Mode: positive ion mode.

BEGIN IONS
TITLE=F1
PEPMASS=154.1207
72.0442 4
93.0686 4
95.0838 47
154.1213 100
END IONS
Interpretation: Composition C9H16NO+; not identified further. This scan alone may not settle the call. RT 1 s.
Peak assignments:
- 154.1213: precursor
- 95.0838: C7H11+
- 93.0686: C7H9+
- 72.0442: C3H6NO+

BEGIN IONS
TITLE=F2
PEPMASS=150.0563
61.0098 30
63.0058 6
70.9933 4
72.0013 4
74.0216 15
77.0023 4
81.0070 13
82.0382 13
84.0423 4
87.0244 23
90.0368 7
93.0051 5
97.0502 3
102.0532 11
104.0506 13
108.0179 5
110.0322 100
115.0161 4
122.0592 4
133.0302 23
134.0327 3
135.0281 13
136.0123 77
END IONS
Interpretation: Composition C5H12NO2S+; not identified further. This scan alone may not settle the call. Much of the strong signal is not assigned to this ion. RT 19 s.

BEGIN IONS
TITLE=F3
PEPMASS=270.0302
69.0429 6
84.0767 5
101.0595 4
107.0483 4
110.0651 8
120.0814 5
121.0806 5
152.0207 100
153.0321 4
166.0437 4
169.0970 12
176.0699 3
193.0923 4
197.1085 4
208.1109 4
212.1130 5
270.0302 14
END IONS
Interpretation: [M+Na]+ of C8H10FN3O3S, probably Emtricitabine, Nc1nc(=O)n(C2CSC(CO)O2)cc1F. RT 32 s.
Chance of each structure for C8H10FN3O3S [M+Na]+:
- Emtricitabine, Nc1nc(=O)n(C2CSC(CO)O2)cc1F 83%
- other 17%

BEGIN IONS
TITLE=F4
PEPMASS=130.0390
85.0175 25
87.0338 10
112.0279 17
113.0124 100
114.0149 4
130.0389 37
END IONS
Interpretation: Formula candidates: C7H4N3+ (score 0.14, explains 0%). Precursor loses NH3 to 113.0124, H2O to 112.0279, CH3NO to 85.0175. RT 33 s.

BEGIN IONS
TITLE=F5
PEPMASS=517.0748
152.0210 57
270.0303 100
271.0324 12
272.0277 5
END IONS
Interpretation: Ion formula probably C16H20F2N6NaO6S2+. Class: Nucleoside and nucleotide analogues. RT 35 s.

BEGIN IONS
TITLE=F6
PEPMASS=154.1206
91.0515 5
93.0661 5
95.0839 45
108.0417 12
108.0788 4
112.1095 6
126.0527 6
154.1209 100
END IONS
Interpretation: [M+H]+ of C9H15NO; best candidate, uncertain: Gabapentin-lactam, O=C1CC2(CCCCC2)CN1. This scan alone may not settle the call. RT 37 s.
Peak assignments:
- 154.1209: precursor
- 112.1095: C7H14N+
- 108.0788: C7H10N+
- 95.0839: C7H11+
Chance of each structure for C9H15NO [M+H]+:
- Gabapentin-lactam, O=C1CC2(CCCCC2)CN1 61%
- 6-methyl-1,3,3a,4,5,6,7,7a-octahydroindol-2-one, CC1CCC2CC(=O)NC2C1 3%
- other 36%

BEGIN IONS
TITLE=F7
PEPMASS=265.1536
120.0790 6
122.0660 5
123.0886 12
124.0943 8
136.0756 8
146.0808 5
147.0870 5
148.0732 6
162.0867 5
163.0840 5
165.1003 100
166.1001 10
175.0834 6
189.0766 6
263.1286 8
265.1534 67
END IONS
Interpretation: Formula candidates: C14H21N2O3+ (score 0.61, explains 69%). Top candidate: [M+H]+ of C14H20N2O3. Assuming C14H21N2O3+: assigned ions: 175.0834 C10H11N2O+, 165.1003 C9H13N2O+, 163.0840 C9H11N2O+, 148.0732 C9H10NO+, 146.0808 C6H12NO3+, 136.0756 C8H10NO+, 120.0790 C8H10N+. RT 45 s.

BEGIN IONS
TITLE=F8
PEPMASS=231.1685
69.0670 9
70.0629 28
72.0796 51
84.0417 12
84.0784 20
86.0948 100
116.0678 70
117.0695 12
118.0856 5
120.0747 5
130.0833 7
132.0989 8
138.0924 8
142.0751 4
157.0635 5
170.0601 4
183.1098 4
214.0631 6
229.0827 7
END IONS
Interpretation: Tentatively H-Ile-Val-OH, CCC(C)C(N)C(=O)NC(C(=O)O)C(C)C or a related isomer (C11H22N2O3, [M+H]+). Class: Carboxylic acids and derivatives. RT 46 s.
Peak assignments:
- 183.1098: C9H15N2O2+
- 132.0989: C6H14NO2+
- 130.0833: C6H12NO2+
- 118.0856: C5H12NO2+
- 116.0678: C5H10NO2+
- 86.0948: C5H12N+
- 84.0784: C5H10N+
- 72.0796: C4H10N+
- 70.0629: C4H8N+
Chance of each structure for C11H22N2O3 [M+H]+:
- H-Ile-Val-OH, CCC(C)C(N)C(=O)NC(C(=O)O)C(C)C 11%
- Leucylvaline, CC(C)CC(N)C(=O)NC(C(=O)O)C(C)C 9%
- other 80%

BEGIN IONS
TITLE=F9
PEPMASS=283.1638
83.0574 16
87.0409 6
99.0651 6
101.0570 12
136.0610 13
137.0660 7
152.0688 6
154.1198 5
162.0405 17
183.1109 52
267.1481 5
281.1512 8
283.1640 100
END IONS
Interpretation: Formula candidates: C14H23N2O4+ (score 0.22, explains 61%). RT 58 s.

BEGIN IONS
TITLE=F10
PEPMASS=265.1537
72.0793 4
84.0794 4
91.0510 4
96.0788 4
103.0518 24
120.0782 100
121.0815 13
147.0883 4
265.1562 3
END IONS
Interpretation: [M+H]+ of C14H20N2O3; probably Phenylalanylvaline, CC(C)C(NC(=O)C(N)Cc1ccccc1)C(=O)O or a near isomer. Class: Carboxylic acids and derivatives. RT 81 s.
Peak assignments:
- 120.0782: C8H10N+
- 103.0518: C8H7+
- 84.0794: C5H10N+
Chance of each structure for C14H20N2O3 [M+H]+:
- Phenylalanylvaline, CC(C)C(NC(=O)C(N)Cc1ccccc1)C(=O)O 77%
- other 23%

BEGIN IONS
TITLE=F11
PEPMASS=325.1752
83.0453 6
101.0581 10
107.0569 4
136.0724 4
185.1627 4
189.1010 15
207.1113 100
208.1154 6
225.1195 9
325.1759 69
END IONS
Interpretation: Formula candidates: C16H25N2O5+ (score 0.58, explains 92%). Top candidate: [M+H]+ of C16H24N2O5. Assuming C16H25N2O5+: assigned ions: 225.1195 C11H17N2O3+, 207.1113 C11H15N2O2+, 189.1010 C11H13N2O+, 101.0581 C5H9O2+. RT 115 s.

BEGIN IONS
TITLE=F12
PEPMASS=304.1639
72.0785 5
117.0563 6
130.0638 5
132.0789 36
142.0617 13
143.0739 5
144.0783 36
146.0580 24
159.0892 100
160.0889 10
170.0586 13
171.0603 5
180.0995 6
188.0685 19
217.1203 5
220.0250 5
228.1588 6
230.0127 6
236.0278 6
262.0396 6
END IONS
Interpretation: [M+H]+ of C16H21N3O3; probably tryptophylvaline, CC(C)C(NC(=O)C(N)Cc1c[nH]c2ccccc12)C(=O)O or a near isomer. Class: Carboxylic acids and derivatives. RT 146 s.
Peak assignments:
- 217.1203: C14H17O2+
- 188.0685: C11H10NO2+
- 180.0995: C10H14NO2+
- 170.0586: C11H8NO+
- 159.0892: C10H11N2+
- 146.0580: C9H8NO+
- 144.0783: C10H10N+
- 132.0789: C9H10N+
- 130.0638: C9H8N+
- 72.0785: C4H10N+
Chance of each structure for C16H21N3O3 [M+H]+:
- tryptophylvaline, CC(C)C(NC(=O)C(N)Cc1c[nH]c2ccccc12)C(=O)O 70%
- other 30%

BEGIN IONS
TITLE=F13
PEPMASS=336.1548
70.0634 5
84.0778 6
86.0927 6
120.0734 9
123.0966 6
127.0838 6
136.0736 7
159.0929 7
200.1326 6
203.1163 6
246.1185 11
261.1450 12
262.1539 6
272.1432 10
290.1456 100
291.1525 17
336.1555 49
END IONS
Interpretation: Ion formula probably C19H23NNaO3+. Another ion of the same compound would help confirm this. RT 153 s.
Peak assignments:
- 336.1555: precursor
- 290.1456: C18H21NNaO+
- 262.1539: C17H21NNa+
- 136.0736: C8H10NO+
- 70.0634: C4H8N+

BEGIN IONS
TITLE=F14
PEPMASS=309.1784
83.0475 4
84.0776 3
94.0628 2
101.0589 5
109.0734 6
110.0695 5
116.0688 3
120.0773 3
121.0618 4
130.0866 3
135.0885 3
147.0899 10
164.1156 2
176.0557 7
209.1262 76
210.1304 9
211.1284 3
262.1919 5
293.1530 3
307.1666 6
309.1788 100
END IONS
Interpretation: Ion formula probably C16H25N2O4+. RT 154 s.
Peak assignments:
- 309.1788: precursor
- 209.1262: C11H17N2O2+
- 147.0899: C9H11N2+
- 121.0618: C8H9O+
- 109.0734: C6H9N2+
- 101.0589: C5H9O2+
- 83.0475: C5H7O+

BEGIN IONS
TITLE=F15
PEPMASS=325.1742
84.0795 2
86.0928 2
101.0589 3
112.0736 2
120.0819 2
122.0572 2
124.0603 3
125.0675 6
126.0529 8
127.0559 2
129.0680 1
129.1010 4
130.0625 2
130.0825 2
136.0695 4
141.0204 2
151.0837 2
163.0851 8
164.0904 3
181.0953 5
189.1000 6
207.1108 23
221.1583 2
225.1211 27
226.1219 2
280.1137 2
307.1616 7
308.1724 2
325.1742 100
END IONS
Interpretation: Ion formula probably C16H25N2O5+. This scan alone may not settle the call. RT 159 s.
Peak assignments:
- 325.1742: precursor
- 307.1616: C16H23N2O4+
- 280.1137: C14H18NO5+
- 225.1211: C11H17N2O3+
- 207.1108: C11H15N2O2+
- 189.1000: C11H13N2O+
- 181.0953: C9H13N2O2+
- 163.0851: C9H11N2O+
- 151.0837: C8H11N2O+
- 130.0625: C9H8N+
- 129.1010: C6H13N2O+
- 129.0680: C10H9+
- 126.0529: C6H8NO2+
- 124.0603: C3H10NO4+
- 122.0572: C7H8NO+
- 112.0736: C6H10NO+
- 101.0589: C5H9O2+
- 84.0795: C5H10N+

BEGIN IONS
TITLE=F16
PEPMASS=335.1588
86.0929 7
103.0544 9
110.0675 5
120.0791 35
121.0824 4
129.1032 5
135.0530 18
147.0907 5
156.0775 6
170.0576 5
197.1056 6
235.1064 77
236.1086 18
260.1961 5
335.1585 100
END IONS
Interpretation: Likely formula C17H22N2O5 ([M+H]+, ion C17H23N2O5+). This scan alone may not settle the call. RT 160 s.
Peak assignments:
- 335.1585: precursor
- 235.1064: C12H15N2O3+
- 197.1056: C13H13N2+
- 170.0576: C11H8NO+
- 156.0775: C11H10N+
- 147.0907: C9H11N2+
- 135.0530: C7H7N2O+
- 120.0791: C8H10N+
- 103.0544: C8H7+

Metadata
Sample origin: Homo sapiens
Acquired on: maXis
Study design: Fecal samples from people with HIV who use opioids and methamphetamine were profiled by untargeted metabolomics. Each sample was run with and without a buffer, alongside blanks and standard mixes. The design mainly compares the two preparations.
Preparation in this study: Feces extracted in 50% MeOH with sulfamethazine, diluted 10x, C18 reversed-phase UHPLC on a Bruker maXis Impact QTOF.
Method: C18 RP-UHPLC, Bruker maXis Impact
Material: feces
Extract: 50% methanol
Treatment: no buffer
Clinical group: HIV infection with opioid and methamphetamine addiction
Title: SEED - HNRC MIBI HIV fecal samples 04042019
